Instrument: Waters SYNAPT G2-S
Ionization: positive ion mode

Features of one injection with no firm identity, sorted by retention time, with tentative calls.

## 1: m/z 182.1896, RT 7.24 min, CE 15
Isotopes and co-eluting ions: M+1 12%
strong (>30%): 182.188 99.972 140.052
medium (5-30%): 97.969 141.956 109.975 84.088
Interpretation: Tentative composition C12H24N+. This scan alone may not settle the call. Much of the strong signal is not assigned to this ion.

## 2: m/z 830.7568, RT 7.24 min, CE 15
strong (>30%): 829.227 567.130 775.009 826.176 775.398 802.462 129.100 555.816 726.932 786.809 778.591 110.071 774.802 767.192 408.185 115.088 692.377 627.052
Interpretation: Likely multiply charged ion. Another ion of the same compound would help confirm this. Estimated probability 0.90. The spectrum may be mixed.

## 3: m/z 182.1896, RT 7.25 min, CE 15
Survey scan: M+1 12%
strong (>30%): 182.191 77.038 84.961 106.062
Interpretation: The ion is C12H24N+. This scan alone may not settle the call.

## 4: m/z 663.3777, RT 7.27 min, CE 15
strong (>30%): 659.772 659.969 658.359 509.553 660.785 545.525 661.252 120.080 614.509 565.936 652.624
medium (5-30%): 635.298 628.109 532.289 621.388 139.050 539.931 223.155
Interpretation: Unknown. The spectrum may be mixed.

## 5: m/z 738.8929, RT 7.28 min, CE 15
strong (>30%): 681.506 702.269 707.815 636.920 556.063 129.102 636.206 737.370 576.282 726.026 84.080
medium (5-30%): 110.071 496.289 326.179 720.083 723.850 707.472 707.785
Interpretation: Low-mass fragments fit 84.080 C5H10N+. Possible markers: 84.080 (lysine or pipecolate immonium). The spectrum may be mixed.

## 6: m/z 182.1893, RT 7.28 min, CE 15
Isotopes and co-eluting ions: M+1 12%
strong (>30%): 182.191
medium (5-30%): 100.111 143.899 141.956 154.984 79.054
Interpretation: Tentative composition C12H24N+.

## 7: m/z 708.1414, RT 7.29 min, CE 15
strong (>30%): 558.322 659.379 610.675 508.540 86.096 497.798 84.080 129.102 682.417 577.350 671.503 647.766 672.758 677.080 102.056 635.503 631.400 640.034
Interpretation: Low-mass fragments fit 102.056 C4H8NO2+, 86.096 C5H12N+, 84.080 C5H10N+. Possible markers: 86.096 (leucine or isoleucine immonium), 84.080 (lysine or pipecolate immonium). The spectrum may be mixed.

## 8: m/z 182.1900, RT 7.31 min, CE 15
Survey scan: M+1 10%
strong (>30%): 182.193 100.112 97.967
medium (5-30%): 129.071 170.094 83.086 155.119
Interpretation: Low-mass fragments fit 100.112 C6H14N+, 83.086 C6H11+.

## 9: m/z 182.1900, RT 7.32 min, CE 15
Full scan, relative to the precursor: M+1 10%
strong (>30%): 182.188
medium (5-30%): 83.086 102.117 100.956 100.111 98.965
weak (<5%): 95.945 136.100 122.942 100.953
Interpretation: Tentative composition C12H24N+.

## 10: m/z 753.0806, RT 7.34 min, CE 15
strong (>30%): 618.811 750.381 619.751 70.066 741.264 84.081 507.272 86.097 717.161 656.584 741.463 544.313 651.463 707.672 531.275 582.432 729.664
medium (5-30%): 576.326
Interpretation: Low-mass fragments fit 86.097 C5H12N+, 84.081 C5H10N+, 70.066 C4H8N+. Possible markers: 86.097 (leucine or isoleucine immonium), 84.081 (lysine or pipecolate immonium), 70.066 (proline immonium). The spectrum may be mixed.

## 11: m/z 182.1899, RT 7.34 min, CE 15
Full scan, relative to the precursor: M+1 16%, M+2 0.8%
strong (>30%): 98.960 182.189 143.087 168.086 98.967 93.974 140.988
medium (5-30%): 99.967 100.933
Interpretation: Tentative composition C12H24N+. This scan alone may not settle the call. Much of the strong signal is not assigned to this ion.

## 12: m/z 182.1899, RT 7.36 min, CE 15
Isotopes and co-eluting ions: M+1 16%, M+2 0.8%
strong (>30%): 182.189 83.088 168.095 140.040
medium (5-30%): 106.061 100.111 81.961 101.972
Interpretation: Tentative composition C12H24N+. Much of the strong signal is not assigned to this ion.

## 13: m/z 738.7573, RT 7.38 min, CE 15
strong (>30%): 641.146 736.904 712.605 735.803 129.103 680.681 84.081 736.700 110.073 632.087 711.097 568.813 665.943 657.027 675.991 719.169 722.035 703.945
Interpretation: Low-mass fragments fit 84.081 C5H10N+. Possible markers: 84.081 (lysine or pipecolate immonium). The spectrum may be mixed.

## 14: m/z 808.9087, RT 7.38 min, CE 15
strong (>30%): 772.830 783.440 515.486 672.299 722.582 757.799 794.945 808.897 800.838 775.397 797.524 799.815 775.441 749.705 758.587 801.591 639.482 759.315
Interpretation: No confident match or formula. The spectrum may be mixed.

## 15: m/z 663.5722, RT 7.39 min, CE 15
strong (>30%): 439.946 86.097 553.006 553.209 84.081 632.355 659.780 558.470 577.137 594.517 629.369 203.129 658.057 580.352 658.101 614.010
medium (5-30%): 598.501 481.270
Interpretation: Low-mass fragments fit 86.097 C5H12N+, 84.081 C5H10N+. Possible markers: 86.097 (leucine or isoleucine immonium), 84.081 (lysine or pipecolate immonium). The spectrum may be mixed.

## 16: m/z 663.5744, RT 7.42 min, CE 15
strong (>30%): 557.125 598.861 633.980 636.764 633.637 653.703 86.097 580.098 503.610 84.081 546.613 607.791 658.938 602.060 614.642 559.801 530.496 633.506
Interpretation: Low-mass fragments fit 86.097 C5H12N+, 84.081 C5H10N+. Possible markers: 86.097 (leucine or isoleucine immonium), 84.081 (lysine or pipecolate immonium). The spectrum may be mixed.

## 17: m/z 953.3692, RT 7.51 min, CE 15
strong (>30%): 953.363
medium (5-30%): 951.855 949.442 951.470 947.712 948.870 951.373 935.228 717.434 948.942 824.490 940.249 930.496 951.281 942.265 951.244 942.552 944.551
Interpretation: Likely multiply charged ion. Another ion of the same compound would help confirm this. Estimated probability 0.90. The spectrum may be mixed.

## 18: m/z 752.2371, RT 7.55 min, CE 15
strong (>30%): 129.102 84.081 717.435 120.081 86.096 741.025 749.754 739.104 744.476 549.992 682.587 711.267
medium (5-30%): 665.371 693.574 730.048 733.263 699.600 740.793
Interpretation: Low-mass fragments fit 86.096 C5H12N+, 84.081 C5H10N+. Possible markers: 86.096 (leucine or isoleucine immonium), 84.081 (lysine or pipecolate immonium). The spectrum may be mixed.

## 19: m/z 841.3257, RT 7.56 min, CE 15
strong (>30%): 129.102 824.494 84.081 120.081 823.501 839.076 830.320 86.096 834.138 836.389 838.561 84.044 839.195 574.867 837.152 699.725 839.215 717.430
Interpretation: Low-mass fragments fit 86.096 C5H12N+, 84.081 C5H10N+. Possible markers: 86.096 (leucine or isoleucine immonium), 84.081 (lysine or pipecolate immonium). The spectrum may be mixed.

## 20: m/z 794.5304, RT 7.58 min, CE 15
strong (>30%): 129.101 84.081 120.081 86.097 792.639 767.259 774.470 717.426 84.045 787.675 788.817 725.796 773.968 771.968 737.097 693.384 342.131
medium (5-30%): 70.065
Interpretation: Likely multiply charged ion. Another ion of the same compound would help confirm this. Estimated probability 0.90. The spectrum may be mixed.

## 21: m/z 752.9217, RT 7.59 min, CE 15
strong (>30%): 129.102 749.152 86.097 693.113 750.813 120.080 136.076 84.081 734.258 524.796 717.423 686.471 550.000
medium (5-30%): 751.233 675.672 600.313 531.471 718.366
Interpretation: Low-mass fragments fit 86.097 C5H12N+, 84.081 C5H10N+. Possible markers: 86.097 (leucine or isoleucine immonium), 84.081 (lysine or pipecolate immonium). The spectrum may be mixed.

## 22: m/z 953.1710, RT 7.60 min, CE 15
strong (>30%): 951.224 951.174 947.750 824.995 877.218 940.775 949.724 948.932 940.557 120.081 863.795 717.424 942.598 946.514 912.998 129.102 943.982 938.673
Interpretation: Likely multiply charged ion. Another ion of the same compound would help confirm this. Estimated probability 0.90. The spectrum may be mixed.

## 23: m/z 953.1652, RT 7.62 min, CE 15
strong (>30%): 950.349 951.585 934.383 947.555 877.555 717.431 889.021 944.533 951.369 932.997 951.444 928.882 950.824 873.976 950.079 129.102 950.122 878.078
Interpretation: Likely multiply charged ion. Another ion of the same compound would help confirm this. Estimated probability 0.90. The spectrum may be mixed.

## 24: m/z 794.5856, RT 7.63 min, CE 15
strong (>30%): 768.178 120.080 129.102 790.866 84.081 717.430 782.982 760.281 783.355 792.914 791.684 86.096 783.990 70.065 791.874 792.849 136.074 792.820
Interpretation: Likely multiply charged ion. Another ion of the same compound would help confirm this. Estimated probability 0.90. The spectrum may be mixed.

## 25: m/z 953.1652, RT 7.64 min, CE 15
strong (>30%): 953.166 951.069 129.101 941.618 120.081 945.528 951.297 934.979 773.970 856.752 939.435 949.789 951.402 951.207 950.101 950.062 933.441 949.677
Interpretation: Likely multiply charged ion. Another ion of the same compound would help confirm this. Estimated probability 0.90. The spectrum may be mixed.
